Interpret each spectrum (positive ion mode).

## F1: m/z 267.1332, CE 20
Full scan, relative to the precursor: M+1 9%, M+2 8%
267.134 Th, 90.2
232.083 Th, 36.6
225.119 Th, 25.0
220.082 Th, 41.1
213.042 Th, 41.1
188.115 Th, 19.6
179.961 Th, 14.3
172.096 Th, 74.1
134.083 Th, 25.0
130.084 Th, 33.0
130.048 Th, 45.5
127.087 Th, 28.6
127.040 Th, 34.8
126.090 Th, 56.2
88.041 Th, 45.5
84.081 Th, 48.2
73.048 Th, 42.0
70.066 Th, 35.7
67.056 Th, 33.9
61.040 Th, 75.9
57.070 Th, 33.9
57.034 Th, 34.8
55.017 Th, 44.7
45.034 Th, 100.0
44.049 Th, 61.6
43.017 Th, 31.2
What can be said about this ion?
Fragments with one fitting formula: 172.096 C8H14NO3+, 127.087 C6H11N2O+, 84.081 C5H10N+, 57.070 C4H9+, 43.017 C2H3O+. Possible markers: 84.081 (lysine or pipecolate immonium). It comes off at 3.8 min.

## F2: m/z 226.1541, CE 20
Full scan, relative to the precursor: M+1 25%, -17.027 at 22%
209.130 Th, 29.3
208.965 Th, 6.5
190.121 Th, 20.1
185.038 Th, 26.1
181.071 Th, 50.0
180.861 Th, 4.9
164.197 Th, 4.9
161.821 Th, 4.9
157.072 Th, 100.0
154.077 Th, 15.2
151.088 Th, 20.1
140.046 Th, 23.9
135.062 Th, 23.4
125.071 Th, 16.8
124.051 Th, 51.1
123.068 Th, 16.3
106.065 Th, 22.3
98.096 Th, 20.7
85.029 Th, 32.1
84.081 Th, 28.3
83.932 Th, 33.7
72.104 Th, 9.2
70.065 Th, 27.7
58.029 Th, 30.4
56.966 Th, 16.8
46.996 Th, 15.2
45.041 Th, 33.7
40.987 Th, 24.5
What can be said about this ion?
Best ion formula, uncertain: C11H20N3O2+. Some main peaks are unassigned, so the spectrum may be mixed. It comes off at 3.8 min.

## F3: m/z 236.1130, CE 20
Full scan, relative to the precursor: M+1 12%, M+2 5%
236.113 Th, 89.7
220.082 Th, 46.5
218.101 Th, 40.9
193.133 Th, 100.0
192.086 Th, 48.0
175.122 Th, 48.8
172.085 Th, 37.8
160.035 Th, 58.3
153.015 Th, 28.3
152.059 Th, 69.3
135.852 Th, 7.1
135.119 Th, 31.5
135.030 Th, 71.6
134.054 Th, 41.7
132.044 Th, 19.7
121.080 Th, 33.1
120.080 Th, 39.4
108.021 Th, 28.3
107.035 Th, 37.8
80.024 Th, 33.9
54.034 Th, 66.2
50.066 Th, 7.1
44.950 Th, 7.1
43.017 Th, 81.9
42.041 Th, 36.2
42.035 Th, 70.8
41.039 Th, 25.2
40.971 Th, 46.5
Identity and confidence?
Best ion formula, uncertain: C10H14N5O2+. This spectrum alone may not be enough to confirm it. It comes off at 3.8 min.

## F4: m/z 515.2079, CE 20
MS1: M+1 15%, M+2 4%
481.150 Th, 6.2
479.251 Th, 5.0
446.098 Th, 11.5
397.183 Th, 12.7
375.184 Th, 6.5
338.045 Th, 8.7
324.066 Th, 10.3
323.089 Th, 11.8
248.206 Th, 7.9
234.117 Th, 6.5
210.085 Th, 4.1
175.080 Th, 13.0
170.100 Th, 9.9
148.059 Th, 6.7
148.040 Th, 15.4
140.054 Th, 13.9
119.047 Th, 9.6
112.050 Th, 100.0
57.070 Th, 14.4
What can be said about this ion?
Fragments with one fitting formula: 112.050 C4H6N3O+, 57.070 C4H9+. It comes off at 3.8 min.

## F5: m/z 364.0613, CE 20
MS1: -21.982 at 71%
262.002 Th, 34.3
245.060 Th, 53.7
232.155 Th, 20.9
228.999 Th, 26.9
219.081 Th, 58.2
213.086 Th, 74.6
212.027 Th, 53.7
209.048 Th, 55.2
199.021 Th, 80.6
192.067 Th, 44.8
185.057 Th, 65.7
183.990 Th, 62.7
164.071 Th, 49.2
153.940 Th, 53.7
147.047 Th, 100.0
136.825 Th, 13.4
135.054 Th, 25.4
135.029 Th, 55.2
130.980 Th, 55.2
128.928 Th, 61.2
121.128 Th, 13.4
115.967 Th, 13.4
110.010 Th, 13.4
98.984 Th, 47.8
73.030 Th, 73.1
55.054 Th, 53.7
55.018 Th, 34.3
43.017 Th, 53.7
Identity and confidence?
Fragments with one fitting formula: 135.029 C5H3N4O+, 55.054 C4H7+, 55.018 C3H3O+, 43.017 C2H3O+. It comes off at 3.8 min.

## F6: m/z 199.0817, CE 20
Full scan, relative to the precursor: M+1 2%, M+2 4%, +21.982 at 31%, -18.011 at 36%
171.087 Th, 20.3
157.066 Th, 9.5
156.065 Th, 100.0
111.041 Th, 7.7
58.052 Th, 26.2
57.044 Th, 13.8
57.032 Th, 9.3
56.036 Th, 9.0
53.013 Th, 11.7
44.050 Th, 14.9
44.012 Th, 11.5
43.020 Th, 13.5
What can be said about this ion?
The ion is C7H11N4O3+. This scan alone may not settle the call. It comes off at 3.8 min.

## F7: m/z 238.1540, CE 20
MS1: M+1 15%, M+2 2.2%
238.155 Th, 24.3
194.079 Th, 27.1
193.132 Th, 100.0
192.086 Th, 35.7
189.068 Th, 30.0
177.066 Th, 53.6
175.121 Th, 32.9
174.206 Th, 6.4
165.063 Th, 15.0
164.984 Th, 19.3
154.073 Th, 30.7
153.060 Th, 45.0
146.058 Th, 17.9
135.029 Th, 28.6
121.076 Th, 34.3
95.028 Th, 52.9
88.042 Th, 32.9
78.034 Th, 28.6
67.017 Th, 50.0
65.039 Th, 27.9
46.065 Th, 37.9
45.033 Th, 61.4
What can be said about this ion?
Best ion formula, uncertain: C12H20N3O2+. This scan alone may not settle the call. Some main peaks are unassigned, so the spectrum may be mixed. It comes off at 3.8 min.

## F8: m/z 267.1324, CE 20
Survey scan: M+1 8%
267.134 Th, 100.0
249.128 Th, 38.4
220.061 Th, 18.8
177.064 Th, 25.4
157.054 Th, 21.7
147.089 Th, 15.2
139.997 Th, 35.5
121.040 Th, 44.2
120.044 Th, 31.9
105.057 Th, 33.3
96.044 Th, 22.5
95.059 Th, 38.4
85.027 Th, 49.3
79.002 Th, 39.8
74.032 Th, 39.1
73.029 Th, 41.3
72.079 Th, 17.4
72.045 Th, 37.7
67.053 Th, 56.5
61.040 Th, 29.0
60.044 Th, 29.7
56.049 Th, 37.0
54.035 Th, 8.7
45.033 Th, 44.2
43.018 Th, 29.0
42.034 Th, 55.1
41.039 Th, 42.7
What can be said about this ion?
Fragments with one fitting formula: 96.044 C5H6NO+, 95.059 C5H7N2+, 73.029 C3H5O2+, 60.044 C2H6NO+, 56.049 C3H6N+, 45.033 C2H5O+, 43.018 C2H3O+, 42.034 C2H4N+. It comes off at 3.8 min.

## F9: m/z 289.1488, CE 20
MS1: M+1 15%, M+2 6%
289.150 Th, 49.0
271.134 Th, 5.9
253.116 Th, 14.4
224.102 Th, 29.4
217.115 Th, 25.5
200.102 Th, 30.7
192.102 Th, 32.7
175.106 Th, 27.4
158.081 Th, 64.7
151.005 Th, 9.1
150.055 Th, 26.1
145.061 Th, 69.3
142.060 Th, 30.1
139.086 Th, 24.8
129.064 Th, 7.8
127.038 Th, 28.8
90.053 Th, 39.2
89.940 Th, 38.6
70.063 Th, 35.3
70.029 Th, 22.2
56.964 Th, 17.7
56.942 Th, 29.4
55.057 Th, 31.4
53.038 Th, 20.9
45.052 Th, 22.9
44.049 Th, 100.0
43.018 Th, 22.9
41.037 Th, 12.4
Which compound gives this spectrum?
Fragments with one fitting formula: 158.081 C7H12NO3+, 142.060 C5H8N3O2+, 139.086 C7H11N2O+, 70.029 C3H4NO+, 44.049 C2H6N+, 43.018 C2H3O+. It comes off at 3.8 min.

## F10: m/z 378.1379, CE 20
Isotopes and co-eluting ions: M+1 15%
361.150 Th, 9.3
319.984 Th, 9.3
291.145 Th, 9.8
259.129 Th, 7.6
257.057 Th, 9.3
234.990 Th, 9.3
232.061 Th, 7.8
203.991 Th, 11.3
197.092 Th, 6.8
177.057 Th, 10.6 C13H7N+•
171.078 Th, 19.4
168.073 Th, 15.6
167.070 Th, 100.0 C9H11O3+
152.048 Th, 8.3
149.058 Th, 24.2 C9H9O2+
141.015 Th, 20.7
139.980 Th, 9.8
139.042 Th, 8.3
135.044 Th, 32.0 C8H7O2+
110.097 Th, 10.8
109.052 Th, 10.3
107.047 Th, 16.1
91.054 Th, 8.6 C7H7+
57.033 Th, 19.1 C3H5O+
56.050 Th, 10.8
55.019 Th, 10.8
53.039 Th, 16.9 C4H5+
45.033 Th, 8.3 C2H5O+
Best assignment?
Ion C15H24NO10+, likely [M+NH4]+ of C15H20O10; structure open. Confidence 0.79. It comes off at 3.8 min.
Possible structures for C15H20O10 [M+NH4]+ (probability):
3-Methoxy-4-hydroxyphenylglycol glucuronide, COc1cc(C(O)CO)ccc1OC1OC(C(=O)O)C(O)C(O)C1O: 6%
COc1cc(C(O)COC2OC(C(=O)O)C(O)C(O)C2O)ccc1O: 4%
other: 90%

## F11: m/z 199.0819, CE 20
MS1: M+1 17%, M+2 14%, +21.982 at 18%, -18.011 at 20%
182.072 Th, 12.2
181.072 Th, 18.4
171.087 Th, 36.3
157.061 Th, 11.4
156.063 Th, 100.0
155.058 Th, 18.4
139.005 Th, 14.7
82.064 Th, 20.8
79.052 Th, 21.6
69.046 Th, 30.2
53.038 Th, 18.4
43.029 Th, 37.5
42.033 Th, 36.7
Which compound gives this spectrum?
Best ion formula, uncertain: C7H11N4O3+. It comes off at 3.8 min.

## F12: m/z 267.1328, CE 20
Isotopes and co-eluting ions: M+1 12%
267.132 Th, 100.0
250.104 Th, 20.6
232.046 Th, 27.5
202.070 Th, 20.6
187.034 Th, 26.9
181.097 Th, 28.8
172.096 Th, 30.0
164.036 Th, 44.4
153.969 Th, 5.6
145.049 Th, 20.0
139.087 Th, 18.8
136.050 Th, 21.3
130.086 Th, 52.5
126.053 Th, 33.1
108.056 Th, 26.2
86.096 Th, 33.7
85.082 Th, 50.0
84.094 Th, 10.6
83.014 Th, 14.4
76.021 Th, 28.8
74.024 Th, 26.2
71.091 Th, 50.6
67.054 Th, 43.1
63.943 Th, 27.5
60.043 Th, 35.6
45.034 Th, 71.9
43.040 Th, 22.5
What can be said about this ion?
Fragments with one fitting formula: 172.096 C8H14NO3+, 130.086 C6H12NO2+, 86.096 C5H12N+, 67.054 C5H7+, 45.034 C2H5O+. Possible markers: 86.096 (leucine or isoleucine immonium). It comes off at 3.8 min.

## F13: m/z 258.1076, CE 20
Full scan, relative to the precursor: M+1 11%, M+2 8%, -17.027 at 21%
239.138 Th, 6.7
194.080 Th, 7.0
152.069 Th, 6.5 C8H10NO2+
150.065 Th, 6.5 C7H8N3O+
148.058 Th, 5.2
130.050 Th, 9.4
129.066 Th, 6.5 C5H9N2O2+
113.054 Th, 9.1
113.046 Th, 5.5
112.050 Th, 100.0 C4H6N3O+
110.069 Th, 7.4
95.023 Th, 11.9 C4H3N2O+
94.039 Th, 8.0 C4H4N3+
89.059 Th, 5.5 C4H9O2+
84.044 Th, 33.2 C4H6NO+
82.982 Th, 6.8
69.045 Th, 11.6 C3H5N2+
69.033 Th, 12.5 C4H5O+
60.983 Th, 12.5
59.051 Th, 7.2
58.994 Th, 10.0
57.069 Th, 8.4 C4H9+
56.050 Th, 17.0 C3H6N+
55.016 Th, 10.0
52.019 Th, 7.2 C3H2N+
45.032 Th, 7.7 C2H5O+
43.018 Th, 19.6 C2H3O+
41.038 Th, 7.4 C3H5+
Annotation?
Best ion formula, uncertain: C10H16N3O5+. Confidence 0.85. It comes off at 3.8 min.

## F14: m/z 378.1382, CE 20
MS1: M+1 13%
365.025 Th, 8.0
331.134 Th, 9.5
315.128 Th, 9.2
286.077 Th, 9.5 C8H16NO10+ (C7H8 lost)
286.012 Th, 9.4
281.074 Th, 9.4
222.034 Th, 11.1
201.126 Th, 10.1 C14H17O+
194.069 Th, 10.3
189.015 Th, 10.3
167.070 Th, 100.0 C9H11O3+
162.043 Th, 7.8
154.071 Th, 10.5 C4H12NO5+
149.061 Th, 18.3
142.020 Th, 11.6
141.019 Th, 10.5
135.044 Th, 41.2 C8H7O2+
125.062 Th, 8.2
121.064 Th, 28.2 C8H9O+
113.023 Th, 8.2 C5H5O3+
110.071 Th, 8.0
107.049 Th, 14.7 C7H7O+
104.063 Th, 8.6
79.054 Th, 10.1 C6H7+
77.038 Th, 7.4 C6H5+
53.055 Th, 9.4
45.036 Th, 12.0
41.038 Th, 9.7 C3H5+
What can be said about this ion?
Ion C15H24NO10+, likely [M+NH4]+ of C15H20O10; structure open. Confidence 0.73. It comes off at 3.8 min.

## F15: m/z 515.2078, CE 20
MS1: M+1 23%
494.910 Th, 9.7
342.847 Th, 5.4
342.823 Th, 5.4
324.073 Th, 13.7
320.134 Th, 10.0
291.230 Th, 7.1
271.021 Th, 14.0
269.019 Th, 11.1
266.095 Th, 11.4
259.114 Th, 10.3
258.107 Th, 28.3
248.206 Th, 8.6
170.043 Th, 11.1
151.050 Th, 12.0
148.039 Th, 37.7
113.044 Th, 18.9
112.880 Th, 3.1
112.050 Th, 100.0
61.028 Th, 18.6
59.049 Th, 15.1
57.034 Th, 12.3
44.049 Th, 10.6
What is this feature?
Tentative formulas, best first: C20H31N6O10+ (84% of fragment height). Fragments with one fitting formula: 112.050 C4H6N3O+, 61.028 C2H5O2+, 59.049 C3H7O+, 57.034 C3H5O+, 44.049 C2H6N+. It comes off at 3.8 min.

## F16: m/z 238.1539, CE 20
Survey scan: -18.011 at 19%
238.154 Th, 30.1 C12H20N3O2+ precursor
221.126 Th, 33.7
202.105 Th, 8.4
193.133 Th, 59.0 C11H17N2O+ (CH3NO lost)
178.073 Th, 28.3 C9H10N2O2+•
159.061 Th, 42.8
157.052 Th, 20.5
155.055 Th, 19.3
151.060 Th, 24.1
150.048 Th, 12.6
146.058 Th, 18.1
133.051 Th, 31.3 C8H7NO+•
132.044 Th, 21.1
130.969 Th, 5.4
128.050 Th, 31.9
121.076 Th, 30.1 C7H9N2+
120.066 Th, 25.9
119.938 Th, 5.4
108.081 Th, 21.1 C7H10N+
108.067 Th, 29.5 C6H8N2+•
104.011 Th, 5.4
89.942 Th, 5.4
84.081 Th, 15.7 C5H10N+
69.069 Th, 27.1 C5H9+
55.055 Th, 27.7
54.033 Th, 41.6 C3H4N+
45.034 Th, 100.0 C2H5O+
43.018 Th, 23.5 C2H3O+
Which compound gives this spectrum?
Best ion formula, uncertain: C12H20N3O2+. Confidence 0.57. It comes off at 3.8 min.

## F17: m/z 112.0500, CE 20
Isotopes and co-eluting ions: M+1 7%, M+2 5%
69.044 Th, 72.5 C3H5N2+ (HNCO lost)
68.013 Th, 55.1 C3H2NO+ (CH4N2 lost)
67.027 Th, 100.0
54.013 Th, 9.2
52.017 Th, 42.8 C3H2N+ (CH4N2O lost)
44.050 Th, 40.8 C2H6N+ (C2N2O lost)
44.012 Th, 43.9
43.054 Th, 43.9
43.028 Th, 32.6
41.026 Th, 42.8
What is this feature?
Ion C4H6N3O+, likely [M+H]+ of C4H5N3O; structure open. Confidence 0.81. It comes off at 3.8 min.
Possible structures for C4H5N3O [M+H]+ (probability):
2-Amino-5-hydroxypyrimidine, Nc1ncc(O)cn1: 16%
Cytosine, N=c1ccnc(O)[nH]1: 5%
other: 79%

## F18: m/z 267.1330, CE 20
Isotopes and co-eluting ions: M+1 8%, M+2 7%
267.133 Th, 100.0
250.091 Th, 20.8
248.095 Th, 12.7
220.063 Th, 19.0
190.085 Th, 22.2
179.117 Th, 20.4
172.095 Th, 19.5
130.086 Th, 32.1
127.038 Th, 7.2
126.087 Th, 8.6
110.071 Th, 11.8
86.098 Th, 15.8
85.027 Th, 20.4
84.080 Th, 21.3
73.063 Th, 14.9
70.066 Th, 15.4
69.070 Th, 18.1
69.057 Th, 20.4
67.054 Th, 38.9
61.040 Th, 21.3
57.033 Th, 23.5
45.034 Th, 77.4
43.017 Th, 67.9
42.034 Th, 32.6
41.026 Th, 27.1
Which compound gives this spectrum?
Tentative formulas, best first: C13H19N2O4+ (61% of fragment height). Fragments with one fitting formula: 110.071 C5H8N3+, 69.070 C5H9+, 67.054 C5H7+, 57.033 C3H5O+, 45.034 C2H5O+, 43.017 C2H3O+, 42.034 C2H4N+. Possible markers: 110.071 (histidine immonium). It comes off at 3.8 min.

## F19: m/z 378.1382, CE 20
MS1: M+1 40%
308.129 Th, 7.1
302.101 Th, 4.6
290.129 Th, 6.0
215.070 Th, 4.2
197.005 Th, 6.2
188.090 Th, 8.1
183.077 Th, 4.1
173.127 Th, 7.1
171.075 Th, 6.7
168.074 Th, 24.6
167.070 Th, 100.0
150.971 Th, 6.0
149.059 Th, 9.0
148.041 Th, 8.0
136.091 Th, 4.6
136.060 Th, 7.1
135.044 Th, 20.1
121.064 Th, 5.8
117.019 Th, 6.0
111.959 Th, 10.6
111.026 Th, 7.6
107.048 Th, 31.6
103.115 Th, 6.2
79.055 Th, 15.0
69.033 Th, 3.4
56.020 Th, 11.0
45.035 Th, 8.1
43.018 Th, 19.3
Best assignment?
Fragments with one fitting formula: 171.075 C7H11N2O3+, 167.070 C9H11O3+, 121.064 C8H9O+, 107.048 C7H7O+, 79.055 C6H7+, 43.018 C2H3O+. It comes off at 3.8 min.

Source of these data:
Species: Homo sapiens
Mass spectrometer: Bruker TIMS tof MS
Extract: FASP residue (concentrate)
Material: urine
This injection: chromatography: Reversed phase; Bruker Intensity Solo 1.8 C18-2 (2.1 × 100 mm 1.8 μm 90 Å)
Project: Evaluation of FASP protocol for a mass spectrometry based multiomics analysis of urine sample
